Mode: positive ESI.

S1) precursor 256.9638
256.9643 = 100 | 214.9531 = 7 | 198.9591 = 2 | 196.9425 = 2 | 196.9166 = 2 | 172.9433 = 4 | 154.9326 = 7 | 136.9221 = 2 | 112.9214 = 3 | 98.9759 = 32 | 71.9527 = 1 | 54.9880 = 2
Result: Reads as inorganic or metal-containing ion. (p = 0.80). Observed at 1082 s.

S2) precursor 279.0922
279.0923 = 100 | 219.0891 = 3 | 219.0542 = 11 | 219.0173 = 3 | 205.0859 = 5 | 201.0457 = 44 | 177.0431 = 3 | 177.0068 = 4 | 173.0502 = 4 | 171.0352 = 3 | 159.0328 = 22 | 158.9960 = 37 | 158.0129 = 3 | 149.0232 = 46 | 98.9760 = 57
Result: Reads as metal adduct ion. (p = 0.56). Observed at 889 s.

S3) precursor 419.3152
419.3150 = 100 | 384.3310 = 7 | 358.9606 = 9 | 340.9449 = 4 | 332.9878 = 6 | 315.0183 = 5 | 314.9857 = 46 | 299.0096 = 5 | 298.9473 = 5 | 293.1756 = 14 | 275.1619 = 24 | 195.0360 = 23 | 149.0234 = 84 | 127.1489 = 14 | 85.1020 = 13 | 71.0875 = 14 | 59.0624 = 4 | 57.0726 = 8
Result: Tentatively Diisononyl phthalate, CC(C)CCCCCCOC(=O)c1ccccc1C(=O)OCCCCCCC(C)C or a related isomer (C26H42O4, [M+H]+). Likely class: Benzene and substituted derivatives. (p = 0.53). Observed at 893 s.
Structure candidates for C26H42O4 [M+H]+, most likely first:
- 0.53 Diisononyl phthalate, CC(C)CCCCCCOC(=O)c1ccccc1C(=O)OCCCCCCC(C)C
- 0.07 Bis(3,5,5-trimethylhexyl) phthalate, CC(CCOC(=O)c1ccccc1C(=O)OCCC(C)CC(C)(C)C)CC(C)(C)C
- 0.04 Dinonyl phthalate, CCCCCCCCCOC(=O)c1ccccc1C(=O)OCCCCCCCCC
- 0.36 other
Peaks:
- 85.1020 C6H13+
- 127.1489 C9H19+
- 149.0234 C8H5O3+
- 293.1756 C17H25O4+
- 419.3150 precursor

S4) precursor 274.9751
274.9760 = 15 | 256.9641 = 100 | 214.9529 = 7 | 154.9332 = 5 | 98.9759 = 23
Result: Reads as inorganic or metal-containing ion. (p = 0.80). Observed at 1100 s.

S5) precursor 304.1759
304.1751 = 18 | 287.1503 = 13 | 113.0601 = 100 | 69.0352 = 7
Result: Likely C=C(C)C(=O)OCCOCCOCCOC(=O)C(=C)C (C14H22O6, [M+NH4]+). Likely class: Carboxylic acids and derivatives. (p = 0.79). Observed at 776 s.
Structure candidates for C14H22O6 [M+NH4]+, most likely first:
- 0.79 C=C(C)C(=O)OCCOCCOCCOC(=O)C(=C)C
- 0.21 other
Peaks:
- 113.0601 C6H9O2+ from *CCOC(=O)C(=C)C
- 287.1503 C14H23O6+ (NH3 lost)
- 304.1751 precursor

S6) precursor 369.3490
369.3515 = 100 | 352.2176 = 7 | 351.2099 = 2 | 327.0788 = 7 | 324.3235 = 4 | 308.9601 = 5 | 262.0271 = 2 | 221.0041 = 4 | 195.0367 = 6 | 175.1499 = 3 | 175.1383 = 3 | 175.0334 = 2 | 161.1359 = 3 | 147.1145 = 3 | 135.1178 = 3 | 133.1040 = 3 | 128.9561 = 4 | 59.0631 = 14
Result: Fragments with one fitting formula: 135.1178 C10H15+. Formula: undetermined. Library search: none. Observed at 767 s.

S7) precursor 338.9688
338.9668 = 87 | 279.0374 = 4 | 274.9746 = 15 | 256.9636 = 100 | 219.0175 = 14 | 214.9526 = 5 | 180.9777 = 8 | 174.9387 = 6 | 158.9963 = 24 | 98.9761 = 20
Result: Reads as inorganic or metal-containing ion. (p = 0.80). Observed at 1095 s.

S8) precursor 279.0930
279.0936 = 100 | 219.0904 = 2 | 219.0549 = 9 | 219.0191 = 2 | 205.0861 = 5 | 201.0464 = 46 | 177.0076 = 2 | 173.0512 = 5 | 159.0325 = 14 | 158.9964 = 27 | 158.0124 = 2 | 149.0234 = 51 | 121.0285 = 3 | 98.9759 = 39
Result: Ion formula C18H16OP+; adduct and structure open. Observed at 739 s.

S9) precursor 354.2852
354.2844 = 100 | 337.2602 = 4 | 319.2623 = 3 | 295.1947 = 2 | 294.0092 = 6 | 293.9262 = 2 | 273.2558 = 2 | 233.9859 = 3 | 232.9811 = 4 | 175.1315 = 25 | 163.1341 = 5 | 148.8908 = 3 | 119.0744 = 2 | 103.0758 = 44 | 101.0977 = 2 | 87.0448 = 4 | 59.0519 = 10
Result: Tentative composition C17H40NO6+. This scan alone may not settle the call. (p = 0.72). Observed at 890 s.
Structure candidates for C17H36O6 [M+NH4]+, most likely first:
- 0.26 CCCCOCCOCCOCOCCOCCOCCCC
- 0.74 other
Peaks:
- 87.0448 C4H7O2+
- 103.0758 C5H11O2+
- 163.1341 C8H19O3+
- 337.2602 C17H37O6+ (NH3 lost)
- 354.2844 precursor

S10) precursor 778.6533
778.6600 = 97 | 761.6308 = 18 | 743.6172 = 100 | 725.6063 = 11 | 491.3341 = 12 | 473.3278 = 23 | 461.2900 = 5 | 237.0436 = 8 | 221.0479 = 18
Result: Mass differences fit NH3 to 761.6308, H2O + NH3 to 743.6172. Formula: undetermined. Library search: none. Observed at 823 s.

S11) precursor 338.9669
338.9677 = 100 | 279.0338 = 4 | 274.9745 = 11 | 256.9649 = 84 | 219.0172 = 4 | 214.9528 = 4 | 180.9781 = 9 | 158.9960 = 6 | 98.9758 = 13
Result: Reads as inorganic or metal-containing ion. (p = 0.80). Observed at 1066 s.

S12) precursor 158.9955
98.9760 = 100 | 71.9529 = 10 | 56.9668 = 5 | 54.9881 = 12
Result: Reads as inorganic or metal-containing ion. (p = 0.80). Observed at 1103 s.

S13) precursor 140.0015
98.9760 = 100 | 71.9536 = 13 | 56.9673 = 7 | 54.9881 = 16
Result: Reads as inorganic or metal-containing ion. (p = 0.80). Observed at 1090 s.

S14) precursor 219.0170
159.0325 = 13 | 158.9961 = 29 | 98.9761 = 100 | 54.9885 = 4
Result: Reads as metal adduct ion. (p = 0.66). Observed at 1104 s.

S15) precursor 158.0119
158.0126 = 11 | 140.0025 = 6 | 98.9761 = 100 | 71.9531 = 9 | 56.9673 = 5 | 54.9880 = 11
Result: Reads as inorganic or metal-containing ion. (p = 0.80). Observed at 1088 s.

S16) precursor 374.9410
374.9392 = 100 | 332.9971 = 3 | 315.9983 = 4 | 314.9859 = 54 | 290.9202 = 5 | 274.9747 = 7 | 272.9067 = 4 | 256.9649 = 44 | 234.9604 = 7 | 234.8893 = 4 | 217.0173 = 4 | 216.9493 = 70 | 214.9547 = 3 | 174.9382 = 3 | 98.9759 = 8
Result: Reads as inorganic or metal-containing ion. (p = 0.80). Observed at 1087 s.

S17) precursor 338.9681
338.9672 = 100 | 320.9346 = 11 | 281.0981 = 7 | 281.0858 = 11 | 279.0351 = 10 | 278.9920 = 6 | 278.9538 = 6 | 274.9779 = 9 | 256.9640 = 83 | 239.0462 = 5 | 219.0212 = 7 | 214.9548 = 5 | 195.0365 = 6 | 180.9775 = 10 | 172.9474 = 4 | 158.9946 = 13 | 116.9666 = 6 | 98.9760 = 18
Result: Reads as inorganic or metal-containing ion. This scan alone may not settle the call. (p = 0.72). Observed at 1036 s.

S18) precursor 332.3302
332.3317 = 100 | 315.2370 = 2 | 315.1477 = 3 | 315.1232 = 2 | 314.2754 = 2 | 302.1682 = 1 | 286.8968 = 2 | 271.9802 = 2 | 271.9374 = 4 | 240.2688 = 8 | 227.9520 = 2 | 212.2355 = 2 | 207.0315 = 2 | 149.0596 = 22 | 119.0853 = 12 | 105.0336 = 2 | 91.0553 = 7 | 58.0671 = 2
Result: Tentative composition C23H42N+. Observed at 896 s.

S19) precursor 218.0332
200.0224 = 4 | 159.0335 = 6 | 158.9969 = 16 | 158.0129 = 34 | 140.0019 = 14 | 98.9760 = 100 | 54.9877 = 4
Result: Probably not a sample metabolite as such: calcium adduct ion, CaC6H12NO5+. (p = 0.62). Observed at 1099 s.

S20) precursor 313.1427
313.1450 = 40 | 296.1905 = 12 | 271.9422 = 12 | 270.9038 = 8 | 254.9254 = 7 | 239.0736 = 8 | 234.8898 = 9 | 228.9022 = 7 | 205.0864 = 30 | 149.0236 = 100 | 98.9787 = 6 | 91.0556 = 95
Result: [M+H]+ of C19H20O4; probably Benzyl butyl phthalate, CCCCOC(=O)c1ccccc1C(=O)OCc1ccccc1 or a near isomer. Likely class: Benzene and substituted derivatives. This scan alone may not settle the call. (p = 0.71). Observed at 1105 s.
Structure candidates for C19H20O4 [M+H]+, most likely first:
- 0.71 Benzyl butyl phthalate, CCCCOC(=O)c1ccccc1C(=O)OCc1ccccc1
- 0.29 other
Peaks:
- 149.0236 C8H5O3+
- 205.0864 C12H13O3+
- 313.1450 precursor

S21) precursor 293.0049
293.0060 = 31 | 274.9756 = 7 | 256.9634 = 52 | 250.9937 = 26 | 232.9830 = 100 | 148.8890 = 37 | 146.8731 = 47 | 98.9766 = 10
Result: Reads as inorganic or metal-containing ion. (p = 0.80). Observed at 1093 s.

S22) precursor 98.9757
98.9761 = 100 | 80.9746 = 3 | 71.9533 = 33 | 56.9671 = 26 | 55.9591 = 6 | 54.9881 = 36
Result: Reads as inorganic or metal-containing ion. (p = 0.80). Observed at 1097 s.

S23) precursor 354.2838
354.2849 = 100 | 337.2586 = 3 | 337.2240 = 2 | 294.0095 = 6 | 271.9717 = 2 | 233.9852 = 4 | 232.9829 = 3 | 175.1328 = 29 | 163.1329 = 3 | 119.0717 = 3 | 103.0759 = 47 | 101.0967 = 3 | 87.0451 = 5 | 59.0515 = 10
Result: Tentatively CCCCOCCOCCOCOCCOCCOCCCC or a related isomer (C17H36O6, [M+NH4]+). Likely class: Organooxygen compounds. (p = 0.50). Observed at 748 s.
Structure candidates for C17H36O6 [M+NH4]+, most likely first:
- 0.39 CCCCOCCOCCOCOCCOCCOCCCC
- 0.61 other
Peaks:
- 87.0451 C4H7O2+
- 101.0967 C6H13O+
- 103.0759 C5H11O2+
- 163.1329 C8H19O3+
- 175.1328 C9H19O3+
- 337.2586 C17H37O6+ (NH3 lost)
- 354.2849 precursor

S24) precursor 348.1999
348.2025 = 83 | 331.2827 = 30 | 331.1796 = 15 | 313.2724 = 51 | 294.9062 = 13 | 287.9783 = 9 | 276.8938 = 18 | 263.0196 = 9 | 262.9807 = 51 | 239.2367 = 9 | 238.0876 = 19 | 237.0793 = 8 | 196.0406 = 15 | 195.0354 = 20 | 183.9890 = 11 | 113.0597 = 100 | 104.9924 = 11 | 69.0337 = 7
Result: Tentative composition C16H30NO7+. This scan alone may not settle the call. Observed at 757 s.

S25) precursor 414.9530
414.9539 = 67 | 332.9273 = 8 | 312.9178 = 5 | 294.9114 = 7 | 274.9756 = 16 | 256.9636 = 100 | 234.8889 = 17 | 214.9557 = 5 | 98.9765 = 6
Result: Reads as inorganic or metal-containing ion. (p = 0.80). Observed at 1089 s.

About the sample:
Source: Homo sapiens
Material: fasted plasma
Clinical group: bipolar disorder (type I)
Method: positive mode QTOF
Title: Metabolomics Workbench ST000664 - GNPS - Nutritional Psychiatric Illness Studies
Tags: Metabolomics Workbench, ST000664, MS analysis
